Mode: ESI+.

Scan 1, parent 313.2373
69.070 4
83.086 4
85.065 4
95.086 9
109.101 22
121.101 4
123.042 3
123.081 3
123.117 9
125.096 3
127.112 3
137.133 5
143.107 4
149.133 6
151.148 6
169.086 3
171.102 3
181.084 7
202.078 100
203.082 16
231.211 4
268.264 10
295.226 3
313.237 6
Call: Ion C18H33O4+, likely [M+H]+ of C18H32O4; structure open. Much of the strong signal is not assigned to this ion. tR 9.0 min.

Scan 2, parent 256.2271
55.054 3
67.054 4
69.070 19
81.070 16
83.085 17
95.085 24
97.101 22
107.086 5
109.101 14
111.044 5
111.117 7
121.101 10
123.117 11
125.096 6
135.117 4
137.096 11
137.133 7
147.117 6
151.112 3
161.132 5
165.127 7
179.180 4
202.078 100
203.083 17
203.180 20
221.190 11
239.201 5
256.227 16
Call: Ion C15H30NO2+, likely [M+NH4]+ of C15H26O2; structure open. tR 9.0 min.
Peak formulas, by exact mass: 67.054 C5H7+; 69.070 C5H9+; 81.070 C6H9+; 83.085 C6H11+; 95.085 C7H11+; 97.101 C7H13+; 107.086 C8H11+; 109.101 C8H13+; 111.044 C6H7O2+; 111.117 C8H15+; 121.101 C9H13+; 123.117 C9H15+; 125.096 C8H13O+; 137.096 C9H13O+; 137.133 C10H17+; 161.132 C12H17+ (C3H13NO2 lost); 179.180 C13H23+ (C2H7NO2 lost); 203.180 C15H23+ (2 H2O + NH3 lost); 221.190 C15H25O+ (H2O + NH3 lost); 239.201 C15H27O2+ (NH3 lost); 256.227 C15H30NO2+ precursor

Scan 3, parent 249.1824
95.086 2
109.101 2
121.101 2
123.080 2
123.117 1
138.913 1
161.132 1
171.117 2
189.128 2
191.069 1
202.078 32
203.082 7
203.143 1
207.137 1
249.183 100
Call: The ion is C14H26NaO2+. Another ion of the same compound would help confirm this. tR 9.1 min.

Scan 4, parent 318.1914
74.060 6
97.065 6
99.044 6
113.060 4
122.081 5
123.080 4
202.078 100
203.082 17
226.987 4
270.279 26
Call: Ion formula probably C15H28NO6+. The call may need more than this one scan. Much of the strong signal is not assigned to this ion. tR 9.1 min.

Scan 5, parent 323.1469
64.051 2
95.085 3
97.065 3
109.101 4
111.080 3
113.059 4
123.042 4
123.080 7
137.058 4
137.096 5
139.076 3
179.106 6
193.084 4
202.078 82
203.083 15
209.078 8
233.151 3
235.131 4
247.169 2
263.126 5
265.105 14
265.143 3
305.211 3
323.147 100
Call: Ion formula probably C15H24NaO6+. tR 9.1 min.

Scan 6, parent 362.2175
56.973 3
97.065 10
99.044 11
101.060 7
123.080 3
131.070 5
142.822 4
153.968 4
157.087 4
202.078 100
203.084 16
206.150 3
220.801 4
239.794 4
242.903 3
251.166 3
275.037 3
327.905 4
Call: Ion formula probably C17H32NO7+. Another ion of the same compound would help confirm this. Much of the strong signal is not assigned to this ion. tR 9.1 min.

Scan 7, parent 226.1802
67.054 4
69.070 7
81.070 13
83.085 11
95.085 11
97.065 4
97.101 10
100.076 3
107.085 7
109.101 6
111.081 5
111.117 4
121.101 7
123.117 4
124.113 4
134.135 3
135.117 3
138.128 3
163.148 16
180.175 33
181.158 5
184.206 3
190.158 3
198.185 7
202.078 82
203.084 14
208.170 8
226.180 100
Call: The ion is C13H24NO2+. tR 9.2 min.

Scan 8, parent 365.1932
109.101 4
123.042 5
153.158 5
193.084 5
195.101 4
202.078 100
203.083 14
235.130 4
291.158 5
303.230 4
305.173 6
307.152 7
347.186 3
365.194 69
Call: Ion formula probably C18H30NaO6+. Another ion of the same compound would help confirm this. tR 9.2 min.

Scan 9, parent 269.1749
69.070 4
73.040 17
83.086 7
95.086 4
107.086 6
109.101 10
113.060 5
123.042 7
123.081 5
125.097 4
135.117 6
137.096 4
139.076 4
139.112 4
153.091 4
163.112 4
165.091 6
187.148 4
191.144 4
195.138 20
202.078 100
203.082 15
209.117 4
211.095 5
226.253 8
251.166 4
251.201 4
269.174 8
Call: The ion is C15H25O4+. A better scan would help confirm this. Much of the strong signal is not assigned to this ion. tR 9.2 min.

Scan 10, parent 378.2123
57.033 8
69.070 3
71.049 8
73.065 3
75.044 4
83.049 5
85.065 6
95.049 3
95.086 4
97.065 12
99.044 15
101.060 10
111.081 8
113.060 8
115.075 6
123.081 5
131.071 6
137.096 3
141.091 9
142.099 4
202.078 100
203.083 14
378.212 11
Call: Ion formula probably C17H32NO8+. tR 9.2 min.
Possible structures for C17H28O8 [M+NH4]+ (probability): C(OCC(COCC1CO1)(COCC1CO1)COCC1CO1)C1CO1 (19%); not listed (81%)
Peak formulas, by exact mass: 57.033 C3H5O+; 71.049 C4H7O+; 83.049 C5H7O+; 85.065 C5H9O+; 97.065 C6H9O+; 99.044 C5H7O2+; 101.060 C5H9O2+; 111.081 C7H11O+; 113.060 C6H9O2+; 115.075 C6H11O2+; 131.071 C6H11O3+; 141.091 C8H13O2+; 378.212 C17H32NO8+ precursor

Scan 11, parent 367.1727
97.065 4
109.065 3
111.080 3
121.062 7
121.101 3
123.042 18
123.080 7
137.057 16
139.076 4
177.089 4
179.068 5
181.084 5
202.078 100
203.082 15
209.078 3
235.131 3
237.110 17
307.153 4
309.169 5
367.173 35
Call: Ion C17H28NaO7+, likely [M+Na]+ of C17H28O7; structure open. tR 9.2 min.

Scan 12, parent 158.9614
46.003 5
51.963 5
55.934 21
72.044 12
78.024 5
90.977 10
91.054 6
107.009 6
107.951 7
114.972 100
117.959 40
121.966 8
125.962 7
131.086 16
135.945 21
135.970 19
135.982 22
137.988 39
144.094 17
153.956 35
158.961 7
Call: Reads as inorganic or metal-containing ion. tR 9.2 min.

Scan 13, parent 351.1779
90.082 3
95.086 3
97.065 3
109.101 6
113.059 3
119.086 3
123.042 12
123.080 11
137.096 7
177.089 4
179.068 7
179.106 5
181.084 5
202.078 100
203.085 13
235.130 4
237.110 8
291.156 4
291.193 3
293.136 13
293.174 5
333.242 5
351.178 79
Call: Ion formula probably C17H28NaO6+. tR 9.2 min.

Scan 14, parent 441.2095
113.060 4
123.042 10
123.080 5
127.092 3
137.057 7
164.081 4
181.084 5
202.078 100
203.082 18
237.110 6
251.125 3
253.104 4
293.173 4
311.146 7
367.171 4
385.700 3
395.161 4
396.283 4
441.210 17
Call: Ion formula probably C20H34NaO9+. Another ion of the same compound would help confirm this. tR 9.3 min.
Peak formulas, by exact mass: 123.042 C5H8NaO2+; 137.057 C6H10NaO2+; 181.084 C8H14NaO3+; 237.110 C11H18NaO4+; 311.146 C14H24NaO6+; 441.210 C20H34NaO9+ precursor

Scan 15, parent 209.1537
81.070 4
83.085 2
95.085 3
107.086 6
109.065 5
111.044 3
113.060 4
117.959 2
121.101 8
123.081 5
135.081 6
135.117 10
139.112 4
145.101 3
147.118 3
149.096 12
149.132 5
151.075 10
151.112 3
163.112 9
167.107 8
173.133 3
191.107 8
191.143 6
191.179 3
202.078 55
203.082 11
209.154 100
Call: Ion C13H21O2+, likely [M+H]+ of C13H20O2; structure open. tR 9.3 min.
Peak formulas, by exact mass: 81.070 C6H9+; 83.085 C6H11+; 95.085 C7H11+; 107.086 C8H11+; 109.065 C7H9O+; 111.044 C6H7O2+ (C7H14 lost); 113.060 C6H9O2+ (C7H12 lost); 121.101 C9H13+ (C4H8O2 lost); 135.081 C9H11O+ (C4H10O lost); 135.117 C10H15+ (C3H6O2 lost); 139.112 C9H15O+ (C4H6O lost); 145.101 C11H13+ (C2H8O2 lost); 147.118 C11H15+ (C2H6O2 lost); 149.096 C10H13O+ (C3H8O lost); 149.132 C11H17+ (C2H4O2 lost); 151.075 C9H11O2+ (C4H10 lost); 151.112 C10H15O+ (C3H6O lost); 163.112 C11H15O+ (C2H6O lost); 167.107 C10H15O2+ (C3H6 lost); 173.133 C13H17+ (2 H2O lost); 191.143 C13H19O+ (H2O lost); 209.154 C13H21O2+ precursor

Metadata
MS platform: Orbitrap Exploris 480
Study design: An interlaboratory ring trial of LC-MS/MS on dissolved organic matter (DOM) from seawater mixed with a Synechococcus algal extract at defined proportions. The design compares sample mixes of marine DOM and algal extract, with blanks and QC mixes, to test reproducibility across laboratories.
This injection: run type: blank; method: Pos mode, MS2, Orbitrap Exploris 480, C18
Data set: DOM Interlab Ring Trial LCMS - Lab 26
Repository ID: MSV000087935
